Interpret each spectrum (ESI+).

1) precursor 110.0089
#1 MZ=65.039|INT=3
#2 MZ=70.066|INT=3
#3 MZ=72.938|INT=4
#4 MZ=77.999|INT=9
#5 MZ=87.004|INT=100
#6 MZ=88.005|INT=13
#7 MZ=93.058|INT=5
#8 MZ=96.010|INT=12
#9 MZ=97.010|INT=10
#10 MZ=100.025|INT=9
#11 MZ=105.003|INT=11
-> Likely magnesium adduct ion: MgC3H4NO2+. Elutes at 26 s.

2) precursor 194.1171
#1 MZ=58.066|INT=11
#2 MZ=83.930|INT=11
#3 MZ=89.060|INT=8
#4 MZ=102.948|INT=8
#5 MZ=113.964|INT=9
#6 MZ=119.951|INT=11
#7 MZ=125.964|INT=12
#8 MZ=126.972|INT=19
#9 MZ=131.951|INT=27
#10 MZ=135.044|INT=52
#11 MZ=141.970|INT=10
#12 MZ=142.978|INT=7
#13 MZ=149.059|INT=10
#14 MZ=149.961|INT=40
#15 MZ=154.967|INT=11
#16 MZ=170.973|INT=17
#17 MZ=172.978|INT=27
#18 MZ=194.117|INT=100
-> Neutral losses: C2H7N to 149.059, C3H9N to 135.044. The ion is C11H16NO2+. This scan alone may not settle the call. Much of the strong signal is not assigned to this ion. Elutes at 27 s.

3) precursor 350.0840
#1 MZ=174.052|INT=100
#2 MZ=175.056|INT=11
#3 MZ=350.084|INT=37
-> Neutral losses: C6H8O6 to 174.052. [M+Na]+ of C14H17NO8; probably Acetaminophen glucuronide, CC(=O)Nc1ccc(OC2OC(C(=O)O)C(O)C(O)C2O)cc1 or a near isomer. Elutes at 28 s.
Chance of each structure for C14H17NO8 [M+Na]+: 0.89 Acetaminophen glucuronide, CC(=O)Nc1ccc(OC2OC(C(=O)O)C(O)C(O)C2O)cc1; 0.11 something else

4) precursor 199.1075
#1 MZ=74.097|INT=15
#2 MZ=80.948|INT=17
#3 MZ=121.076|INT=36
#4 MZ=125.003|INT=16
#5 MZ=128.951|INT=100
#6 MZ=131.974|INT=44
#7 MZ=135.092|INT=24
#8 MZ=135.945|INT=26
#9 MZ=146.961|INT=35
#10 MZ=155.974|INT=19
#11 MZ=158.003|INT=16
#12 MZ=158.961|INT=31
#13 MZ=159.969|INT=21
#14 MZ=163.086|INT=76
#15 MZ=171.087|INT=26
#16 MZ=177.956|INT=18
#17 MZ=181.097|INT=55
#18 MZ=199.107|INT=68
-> Neutral losses: H2O to 181.097, 2 H2O to 163.086, CH2O2 + H2O to 135.092. Likely formula C9H14N2O3 ([M+H]+, ion C9H15N2O3+). Much of the strong signal is not assigned to this ion. Elutes at 28 s.

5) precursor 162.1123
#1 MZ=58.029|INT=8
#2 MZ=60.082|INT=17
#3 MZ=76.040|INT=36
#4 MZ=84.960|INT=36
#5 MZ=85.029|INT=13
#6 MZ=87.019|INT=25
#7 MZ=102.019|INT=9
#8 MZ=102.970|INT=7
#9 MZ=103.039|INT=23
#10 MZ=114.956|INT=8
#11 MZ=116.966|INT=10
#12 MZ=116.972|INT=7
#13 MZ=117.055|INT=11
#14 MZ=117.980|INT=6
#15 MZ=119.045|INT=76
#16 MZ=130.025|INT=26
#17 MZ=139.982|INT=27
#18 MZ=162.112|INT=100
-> Neutral losses: C2H7N to 117.055, C3H9N to 103.039. Best ion formula, uncertain: C7H16NO3+. Much of the strong signal is not assigned to this ion. Elutes at 29 s.

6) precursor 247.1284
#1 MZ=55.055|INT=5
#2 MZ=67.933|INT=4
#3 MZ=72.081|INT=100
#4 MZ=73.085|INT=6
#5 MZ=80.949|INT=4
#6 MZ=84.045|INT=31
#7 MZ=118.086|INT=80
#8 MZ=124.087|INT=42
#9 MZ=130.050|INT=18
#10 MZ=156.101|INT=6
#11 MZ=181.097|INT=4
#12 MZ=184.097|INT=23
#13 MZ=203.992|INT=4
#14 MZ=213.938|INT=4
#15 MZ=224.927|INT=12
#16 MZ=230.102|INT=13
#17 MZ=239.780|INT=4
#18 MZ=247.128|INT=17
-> Neutral losses: NH3 to 230.102, C5H7NO3 to 118.086. Tentatively gamma-glutamylvaline, CC(C)C(NC(=O)CCC(N)C(=O)O)C(=O)O (C10H18N2O5, [M+H]+). Elutes at 29 s.
Chance of each structure for C10H18N2O5 [M+H]+: 0.68 gamma-glutamylvaline, CC(C)C(NC(=O)CCC(N)C(=O)O)C(=O)O; 0.04 2-amino-5-[[(1S)-1-carboxybutyl]amino]-5-oxopentanoic acid, CCCC(NC(=O)CCC(N)C(=O)O)C(=O)O; 0.28 something else

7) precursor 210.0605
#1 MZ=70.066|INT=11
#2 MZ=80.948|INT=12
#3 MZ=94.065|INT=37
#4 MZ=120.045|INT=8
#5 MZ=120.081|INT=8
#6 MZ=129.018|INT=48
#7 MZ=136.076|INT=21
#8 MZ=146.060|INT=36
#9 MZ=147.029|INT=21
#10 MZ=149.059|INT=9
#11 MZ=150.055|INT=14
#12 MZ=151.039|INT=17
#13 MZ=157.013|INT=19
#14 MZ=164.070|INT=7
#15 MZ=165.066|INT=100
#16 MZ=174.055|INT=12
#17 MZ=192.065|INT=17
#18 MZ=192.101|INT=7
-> Best ion formula, uncertain: C6H12NO7+. Elutes at 30 s.

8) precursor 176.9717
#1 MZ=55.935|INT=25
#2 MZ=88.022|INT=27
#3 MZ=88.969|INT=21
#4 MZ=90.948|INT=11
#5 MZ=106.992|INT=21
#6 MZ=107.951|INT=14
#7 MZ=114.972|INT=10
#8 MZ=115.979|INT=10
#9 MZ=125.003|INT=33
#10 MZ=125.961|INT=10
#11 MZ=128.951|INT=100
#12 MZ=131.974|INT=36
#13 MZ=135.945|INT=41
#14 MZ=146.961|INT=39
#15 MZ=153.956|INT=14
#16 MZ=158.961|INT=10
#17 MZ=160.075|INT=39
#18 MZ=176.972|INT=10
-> Likely inorganic or metal-containing ion. Elutes at 30 s.

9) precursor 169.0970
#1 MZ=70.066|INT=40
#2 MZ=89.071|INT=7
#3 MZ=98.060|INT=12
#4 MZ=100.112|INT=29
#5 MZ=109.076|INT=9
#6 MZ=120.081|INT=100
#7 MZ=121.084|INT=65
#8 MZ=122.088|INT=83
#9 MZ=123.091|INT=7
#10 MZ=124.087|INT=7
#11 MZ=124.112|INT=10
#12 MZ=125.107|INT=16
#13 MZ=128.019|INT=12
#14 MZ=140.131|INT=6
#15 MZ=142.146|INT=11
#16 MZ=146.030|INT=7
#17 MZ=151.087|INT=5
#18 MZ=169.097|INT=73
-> Neutral losses: CO2 to 125.107. The ion is C8H13N2O2+. Elutes at 30 s.

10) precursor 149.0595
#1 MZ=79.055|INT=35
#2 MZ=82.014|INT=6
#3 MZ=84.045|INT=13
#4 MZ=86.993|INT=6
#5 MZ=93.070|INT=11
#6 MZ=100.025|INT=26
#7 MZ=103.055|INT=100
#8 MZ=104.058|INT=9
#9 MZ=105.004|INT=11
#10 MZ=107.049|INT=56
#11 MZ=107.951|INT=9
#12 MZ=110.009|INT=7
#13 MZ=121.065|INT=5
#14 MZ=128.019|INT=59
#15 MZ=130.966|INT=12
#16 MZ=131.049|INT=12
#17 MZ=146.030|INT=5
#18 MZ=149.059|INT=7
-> Neutral losses: H2O to 131.049, C2H2O to 107.049, CH2O2 to 103.055. Likely formula C9H8O2 ([M+H]+, ion C9H9O2+). Elutes at 31 s.
Chance of each structure: 0.16 O=C(O)CC(O)c1ccccc1 as [M+H-H2O]+; 0.03 3-Isochromanone, O=C1Cc2ccccc2CO1 as [M+H]+; 0.81 something else

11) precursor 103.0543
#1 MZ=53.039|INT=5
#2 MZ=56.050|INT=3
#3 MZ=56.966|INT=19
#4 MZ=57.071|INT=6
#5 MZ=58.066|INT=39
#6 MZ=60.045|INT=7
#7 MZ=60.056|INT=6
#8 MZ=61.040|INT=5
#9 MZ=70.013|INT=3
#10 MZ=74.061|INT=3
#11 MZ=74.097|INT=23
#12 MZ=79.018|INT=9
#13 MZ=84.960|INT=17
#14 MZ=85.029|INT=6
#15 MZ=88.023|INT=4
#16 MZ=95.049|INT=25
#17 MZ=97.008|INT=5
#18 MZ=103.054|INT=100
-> Best ion formula, uncertain: C8H7+. This spectrum alone may not be enough to confirm it. Elutes at 31 s.

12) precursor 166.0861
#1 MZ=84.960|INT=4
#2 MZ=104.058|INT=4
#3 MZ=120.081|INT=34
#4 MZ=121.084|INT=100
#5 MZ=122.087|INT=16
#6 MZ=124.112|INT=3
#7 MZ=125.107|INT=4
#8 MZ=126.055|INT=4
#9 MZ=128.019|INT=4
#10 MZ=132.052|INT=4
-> Neutral losses: CH2O2 to 120.081. Main product ions: 126.055 C6H8NO2+, 120.081 C8H10N+. The ion is C9H12NO2+. Much of the strong signal is not assigned to this ion. Elutes at 32 s.

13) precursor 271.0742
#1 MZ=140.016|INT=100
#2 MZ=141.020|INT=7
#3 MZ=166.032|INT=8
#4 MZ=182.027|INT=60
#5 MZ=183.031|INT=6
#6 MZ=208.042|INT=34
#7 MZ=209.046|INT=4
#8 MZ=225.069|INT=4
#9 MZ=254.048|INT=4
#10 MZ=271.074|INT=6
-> Fragments: 208.042 C10H10NO2S+, 182.027 C8H8NO2S+, 166.032 C8H8NOS+, 140.016 C6H6NOS+. [M+H]+ of C11H14N2O4S, probably 3-(Cystein-S-yl)paracetamol, CC(=O)Nc1ccc(O)c(SCC(N)C(=O)O)c1. Elutes at 32 s.
Chance of each structure for C11H14N2O4S [M+H]+: 0.76 3-(Cystein-S-yl)paracetamol, CC(=O)Nc1ccc(O)c(SCC(N)C(=O)O)c1; 0.24 something else

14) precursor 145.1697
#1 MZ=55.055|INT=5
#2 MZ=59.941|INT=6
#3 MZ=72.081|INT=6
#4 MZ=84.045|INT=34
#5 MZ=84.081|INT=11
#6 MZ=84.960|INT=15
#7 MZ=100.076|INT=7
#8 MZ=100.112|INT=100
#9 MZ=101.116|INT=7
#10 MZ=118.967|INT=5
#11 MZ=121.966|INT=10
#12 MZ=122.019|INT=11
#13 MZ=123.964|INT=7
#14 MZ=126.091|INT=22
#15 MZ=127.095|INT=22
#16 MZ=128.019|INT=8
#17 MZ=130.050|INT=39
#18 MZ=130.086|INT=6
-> Neutral losses: C2H7N to 100.112. Likely formula C8H20N2 ([M+H]+, ion C8H21N2+). Much of the strong signal is not assigned to this ion. Elutes at 33 s.

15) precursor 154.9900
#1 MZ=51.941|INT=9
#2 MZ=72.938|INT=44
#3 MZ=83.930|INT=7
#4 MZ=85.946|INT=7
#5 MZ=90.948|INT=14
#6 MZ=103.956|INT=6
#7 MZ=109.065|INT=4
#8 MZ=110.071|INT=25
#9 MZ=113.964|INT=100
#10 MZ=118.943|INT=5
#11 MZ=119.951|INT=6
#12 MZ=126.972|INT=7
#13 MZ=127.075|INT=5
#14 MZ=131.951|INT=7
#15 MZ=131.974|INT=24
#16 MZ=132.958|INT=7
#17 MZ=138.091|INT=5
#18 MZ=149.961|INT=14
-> Likely inorganic or metal-containing ion. Elutes at 33 s.

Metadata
Source: Homo sapiens
MS platform: Q Exactive
Study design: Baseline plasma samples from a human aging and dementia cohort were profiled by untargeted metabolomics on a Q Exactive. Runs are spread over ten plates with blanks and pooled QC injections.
Material: blood plasma
Study: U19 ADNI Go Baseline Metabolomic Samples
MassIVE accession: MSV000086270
